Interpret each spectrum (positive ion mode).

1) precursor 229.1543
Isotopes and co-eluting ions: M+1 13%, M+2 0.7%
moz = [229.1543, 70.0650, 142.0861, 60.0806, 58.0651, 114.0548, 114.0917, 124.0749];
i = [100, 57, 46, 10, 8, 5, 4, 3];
ion = ["precursor", "C4H8N+", "C7H12NO2+ (C4H9NO lost)", "C3H10N+", "C3H8N+", "C5H8NO2+", "C6H12NO+", "C7H10NO+"]
-> [M]+ of C11H21N2O3; best candidate, uncertain: Tmap, CC(C(=O)N1CCCC1C(=O)[O-])[N+](C)(C)C. Estimated probability 0.70. Elutes at 8.1 min. CE 50.
Chance of each structure for C11H20N2O3 [M]+: Tmap, CC(C(=O)N1CCCC1C(=O)[O-])[N+](C)(C)C (0.70) | something else (0.30)

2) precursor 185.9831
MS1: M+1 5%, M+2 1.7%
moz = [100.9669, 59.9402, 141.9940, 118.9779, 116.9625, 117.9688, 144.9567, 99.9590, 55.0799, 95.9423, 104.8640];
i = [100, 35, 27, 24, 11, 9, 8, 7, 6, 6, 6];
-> Reads as inorganic or metal-containing ion. Estimated probability 0.80. Elutes at 8.1 min. CE 50.

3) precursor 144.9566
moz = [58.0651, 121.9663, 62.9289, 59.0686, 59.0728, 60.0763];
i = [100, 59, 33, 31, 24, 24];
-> Reads as inorganic or metal-containing ion. A better scan would help confirm this. Estimated probability 0.78. The spectrum may be mixed. Elutes at 8.1 min. CE 50.

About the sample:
MS platform: Thermo Orbitrap Exploris 240
Run type: pooled QC
Sample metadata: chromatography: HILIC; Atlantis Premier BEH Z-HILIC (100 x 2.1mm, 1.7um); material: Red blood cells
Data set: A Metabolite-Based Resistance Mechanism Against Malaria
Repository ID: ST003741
